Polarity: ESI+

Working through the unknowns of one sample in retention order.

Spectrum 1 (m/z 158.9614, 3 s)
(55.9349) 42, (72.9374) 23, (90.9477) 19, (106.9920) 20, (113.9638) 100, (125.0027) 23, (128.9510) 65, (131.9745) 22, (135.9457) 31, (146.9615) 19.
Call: Reads as inorganic or metal-containing ion.

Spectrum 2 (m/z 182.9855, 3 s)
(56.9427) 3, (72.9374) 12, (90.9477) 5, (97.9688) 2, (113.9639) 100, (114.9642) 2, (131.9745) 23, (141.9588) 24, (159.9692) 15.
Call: Reads as inorganic or metal-containing ion.

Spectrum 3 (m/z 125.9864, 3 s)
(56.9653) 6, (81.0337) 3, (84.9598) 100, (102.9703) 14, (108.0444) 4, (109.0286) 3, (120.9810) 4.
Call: Likely calcium adduct ion: CaC3H4NO2+.

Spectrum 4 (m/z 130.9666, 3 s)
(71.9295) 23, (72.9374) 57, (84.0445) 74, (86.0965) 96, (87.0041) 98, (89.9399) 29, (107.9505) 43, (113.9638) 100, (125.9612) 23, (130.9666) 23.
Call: Likely iron adduct ion: FeC2H5NO2+.

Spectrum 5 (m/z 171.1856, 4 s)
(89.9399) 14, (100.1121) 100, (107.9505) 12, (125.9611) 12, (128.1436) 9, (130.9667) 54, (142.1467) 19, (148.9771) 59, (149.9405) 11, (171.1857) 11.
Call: Ion formula C10H23N2+; adduct and structure open. This scan alone may not settle the call. Much of the strong signal is not assigned to this ion.

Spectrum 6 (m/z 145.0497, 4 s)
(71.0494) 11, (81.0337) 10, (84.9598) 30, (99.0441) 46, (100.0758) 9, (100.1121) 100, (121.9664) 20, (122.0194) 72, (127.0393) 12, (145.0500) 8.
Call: Ion formula C6H9O4+; adduct and structure open. Much of the strong signal is not assigned to this ion.

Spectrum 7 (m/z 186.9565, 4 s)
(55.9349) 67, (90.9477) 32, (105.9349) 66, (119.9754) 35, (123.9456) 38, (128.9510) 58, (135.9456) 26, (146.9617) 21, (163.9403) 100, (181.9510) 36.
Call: Reads as inorganic or metal-containing ion.

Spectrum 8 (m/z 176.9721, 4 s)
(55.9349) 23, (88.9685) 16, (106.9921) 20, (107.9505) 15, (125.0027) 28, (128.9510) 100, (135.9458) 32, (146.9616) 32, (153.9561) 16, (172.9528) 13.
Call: Reads as inorganic or metal-containing ion.

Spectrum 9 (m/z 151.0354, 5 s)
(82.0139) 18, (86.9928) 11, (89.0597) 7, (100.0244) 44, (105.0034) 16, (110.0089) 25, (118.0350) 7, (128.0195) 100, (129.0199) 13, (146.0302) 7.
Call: Likely magnesium adduct ion: MgC5H7N2O2+.

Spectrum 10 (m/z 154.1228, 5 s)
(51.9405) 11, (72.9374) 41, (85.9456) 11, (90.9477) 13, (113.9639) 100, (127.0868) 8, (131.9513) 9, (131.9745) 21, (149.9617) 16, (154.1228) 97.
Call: Reads as inorganic or metal-containing ion.

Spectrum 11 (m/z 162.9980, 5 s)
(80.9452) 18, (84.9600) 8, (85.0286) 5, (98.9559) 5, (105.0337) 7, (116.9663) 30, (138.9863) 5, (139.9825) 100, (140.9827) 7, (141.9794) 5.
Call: Reads as inorganic or metal-containing ion.

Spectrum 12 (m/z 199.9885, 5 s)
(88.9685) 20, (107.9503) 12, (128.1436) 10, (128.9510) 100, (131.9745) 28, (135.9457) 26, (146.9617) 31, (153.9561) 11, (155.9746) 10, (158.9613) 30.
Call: Reads as inorganic or metal-containing ion.

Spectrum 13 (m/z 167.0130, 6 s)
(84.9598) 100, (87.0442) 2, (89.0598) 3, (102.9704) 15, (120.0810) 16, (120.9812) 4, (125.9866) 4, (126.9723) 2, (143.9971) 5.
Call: Likely calcium adduct ion: CaC5H7N2O2+.

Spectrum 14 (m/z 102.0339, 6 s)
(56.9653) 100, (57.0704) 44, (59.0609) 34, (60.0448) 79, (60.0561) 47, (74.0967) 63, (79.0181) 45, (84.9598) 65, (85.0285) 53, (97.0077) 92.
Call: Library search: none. Formula: undetermined.

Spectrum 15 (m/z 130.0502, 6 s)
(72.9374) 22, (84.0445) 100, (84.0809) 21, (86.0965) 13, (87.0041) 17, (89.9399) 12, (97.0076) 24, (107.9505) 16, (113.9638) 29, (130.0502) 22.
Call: C5H8NO3+; most likely C5H7NO3 as [M+H]+. No structure assigned. Much of the strong signal is not assigned to this ion.

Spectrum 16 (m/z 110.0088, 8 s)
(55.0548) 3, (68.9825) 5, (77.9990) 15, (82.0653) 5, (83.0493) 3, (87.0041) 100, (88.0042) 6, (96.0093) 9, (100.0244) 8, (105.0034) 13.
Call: Likely magnesium adduct ion: MgC3H4NO2+.

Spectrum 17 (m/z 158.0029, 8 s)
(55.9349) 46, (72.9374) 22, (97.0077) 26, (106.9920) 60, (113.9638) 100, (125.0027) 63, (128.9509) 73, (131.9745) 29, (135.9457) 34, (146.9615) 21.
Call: Reads as inorganic or metal-containing ion.

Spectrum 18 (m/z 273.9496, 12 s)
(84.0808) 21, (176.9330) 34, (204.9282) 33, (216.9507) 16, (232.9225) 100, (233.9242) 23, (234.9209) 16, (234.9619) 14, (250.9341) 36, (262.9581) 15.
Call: Reads as inorganic or metal-containing ion.

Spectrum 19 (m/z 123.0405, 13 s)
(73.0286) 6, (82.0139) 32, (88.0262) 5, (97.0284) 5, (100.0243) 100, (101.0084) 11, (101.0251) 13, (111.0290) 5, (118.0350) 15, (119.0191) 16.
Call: Likely magnesium adduct ion: MgC4H7N2O+.

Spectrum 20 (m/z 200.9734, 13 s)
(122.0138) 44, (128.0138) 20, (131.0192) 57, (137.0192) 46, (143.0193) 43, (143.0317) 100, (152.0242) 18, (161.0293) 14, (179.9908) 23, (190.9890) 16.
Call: Likely calcium adduct ion: CaC8H3NO3+. This scan alone may not settle the call.

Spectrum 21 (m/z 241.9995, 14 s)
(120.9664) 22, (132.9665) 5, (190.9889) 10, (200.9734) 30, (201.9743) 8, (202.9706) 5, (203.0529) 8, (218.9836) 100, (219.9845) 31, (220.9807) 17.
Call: Reads as inorganic or metal-containing ion.

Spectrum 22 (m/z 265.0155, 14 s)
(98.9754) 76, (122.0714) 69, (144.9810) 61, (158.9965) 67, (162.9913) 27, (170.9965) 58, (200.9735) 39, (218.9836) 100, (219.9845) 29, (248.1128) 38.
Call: Reads as metal adduct ion.

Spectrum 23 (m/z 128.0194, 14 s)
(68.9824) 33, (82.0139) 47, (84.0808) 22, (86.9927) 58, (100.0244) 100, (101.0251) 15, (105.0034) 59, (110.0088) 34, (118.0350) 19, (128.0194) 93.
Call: Likely magnesium adduct ion: MgC3H6NO3+.

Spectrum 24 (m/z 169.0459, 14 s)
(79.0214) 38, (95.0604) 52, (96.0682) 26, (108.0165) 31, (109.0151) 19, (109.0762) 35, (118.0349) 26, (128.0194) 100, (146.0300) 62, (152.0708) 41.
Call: Likely magnesium adduct ion: MgC5H9N2O3+. This scan alone may not settle the call.

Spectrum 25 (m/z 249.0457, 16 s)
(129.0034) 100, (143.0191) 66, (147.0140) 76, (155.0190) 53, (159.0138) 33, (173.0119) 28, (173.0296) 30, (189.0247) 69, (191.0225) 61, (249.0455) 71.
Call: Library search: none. Formula: undetermined. Precursor loses C2H4O2 to 189.0247.

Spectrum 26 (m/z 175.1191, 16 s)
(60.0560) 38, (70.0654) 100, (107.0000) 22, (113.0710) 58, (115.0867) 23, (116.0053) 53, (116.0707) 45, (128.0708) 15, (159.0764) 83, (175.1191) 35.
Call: [M+H]+ of C6H14N4O2, probably Arginine, NC(N)=NCCCC(N)C(=O)O.
Structure candidates for C6H14N4O2 [M+H]+, most likely first: Arginine, NC(N)=NCCCC(N)C(=O)O: 89% | not listed: 11%
Peaks: m/z 175.1191 precursor | m/z 116.0707 C5H10NO2+ from *CCCC(N)C(=O)O | m/z 115.0867 C5H11N2O+ | m/z 113.0710 C5H9N2O+ | m/z 70.0654 C4H8N+

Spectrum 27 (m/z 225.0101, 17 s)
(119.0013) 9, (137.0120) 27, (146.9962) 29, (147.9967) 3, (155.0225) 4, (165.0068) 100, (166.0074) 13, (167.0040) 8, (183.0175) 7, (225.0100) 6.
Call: Ion formula probably C7H10KN2O2S+.
Peaks: m/z 225.0100 precursor | m/z 167.0040 C5H8KN2S+ | m/z 165.0068 C5H6KN2O2+ | m/z 155.0225 C4H8KN2O2+ | m/z 146.9962 C5H4KN2O+ | m/z 137.0120 C4H6KN2O+ | m/z 119.0013 C4H4KN2+

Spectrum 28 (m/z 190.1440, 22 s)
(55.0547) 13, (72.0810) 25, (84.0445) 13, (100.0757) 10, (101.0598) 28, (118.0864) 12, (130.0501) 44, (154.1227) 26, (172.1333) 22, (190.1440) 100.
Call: C9H20NO3+; most likely C9H19NO3 as [M+H]+. No structure assigned.
Structure candidates for C9H19NO3 [M+H]+, most likely first: CC(O)C(C)NCCCCC(=O)O (in silico): 8% | 5-(4-hydroxybutylamino)pentanoic acid, O=C(O)CCCCNCCCCO: 7% | not listed: 85%
Peaks: m/z 190.1440 precursor | m/z 172.1333 C9H18NO2+ | m/z 154.1227 C9H16NO+ | m/z 118.0864 C5H12NO2+ | m/z 101.0598 C5H9O2+ | m/z 100.0757 C5H10NO+ | m/z 84.0445 C4H6NO+ | m/z 72.0810 C4H10N+ | m/z 55.0547 C4H7+

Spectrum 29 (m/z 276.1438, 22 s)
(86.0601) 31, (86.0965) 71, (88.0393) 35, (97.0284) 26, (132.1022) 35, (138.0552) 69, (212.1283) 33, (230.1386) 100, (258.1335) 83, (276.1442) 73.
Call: Ion formula C12H22NO6+; adduct and structure open. This scan alone may not settle the call.
Peaks: m/z 276.1442 precursor | m/z 258.1335 C12H20NO5+ | m/z 230.1386 C11H20NO4+ | m/z 212.1283 C11H18NO3+ | m/z 138.0552 C7H8NO2+ | m/z 132.1022 C6H14NO2+ | m/z 97.0284 C5H5O2+ | m/z 88.0393 C3H6NO2+ | m/z 86.0965 C5H12N+ | m/z 86.0601 C4H8NO+

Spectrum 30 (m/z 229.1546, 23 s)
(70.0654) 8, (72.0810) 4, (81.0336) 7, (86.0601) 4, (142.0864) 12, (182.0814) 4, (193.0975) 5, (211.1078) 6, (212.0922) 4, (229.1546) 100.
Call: Ion formula C11H21N2O3+; adduct and structure open. This scan alone may not settle the call.
Peaks: m/z 229.1546 precursor | m/z 142.0864 C7H12NO2+ | m/z 86.0601 C4H8NO+ | m/z 81.0336 C5H5O+ | m/z 72.0810 C4H10N+ | m/z 70.0654 C4H8N+

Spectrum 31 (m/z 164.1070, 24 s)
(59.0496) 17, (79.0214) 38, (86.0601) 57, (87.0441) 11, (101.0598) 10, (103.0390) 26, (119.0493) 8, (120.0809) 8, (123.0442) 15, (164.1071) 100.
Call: C10H14NO+; most likely C10H13NO as [M+H]+. No structure assigned.

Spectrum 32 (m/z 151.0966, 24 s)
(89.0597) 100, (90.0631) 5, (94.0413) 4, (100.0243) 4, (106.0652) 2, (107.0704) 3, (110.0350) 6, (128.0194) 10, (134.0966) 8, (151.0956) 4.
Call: [M+H]+ of C6H14O4, probably Triethylene glycol, OCCOCCOCCO.
Structure candidates for C6H14O4 [M+H]+, most likely first: Triethylene glycol, OCCOCCOCCO: 76% | not listed: 24%
Peaks: m/z 151.0956 precursor | m/z 89.0597 C4H9O2+ from *CCOCCO

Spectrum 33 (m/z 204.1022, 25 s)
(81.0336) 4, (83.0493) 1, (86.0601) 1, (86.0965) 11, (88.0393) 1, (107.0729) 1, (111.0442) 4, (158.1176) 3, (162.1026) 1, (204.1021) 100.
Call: Ion formula probably C12H14NO2+.

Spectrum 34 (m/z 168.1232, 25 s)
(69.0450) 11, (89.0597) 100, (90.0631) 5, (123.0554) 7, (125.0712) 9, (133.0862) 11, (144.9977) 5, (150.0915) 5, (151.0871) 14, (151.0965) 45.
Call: Tentatively Triethylene glycol, OCCOCCOCCO (C6H14O4, [M+NH4]+).
Structure candidates for C6H14O4 [M+NH4]+, most likely first: Triethylene glycol, OCCOCCOCCO: 70% | not listed: 30%
Peaks: m/z 151.0965 C6H15O4+ | m/z 133.0862 C6H13O3+ | m/z 89.0597 C4H9O2+
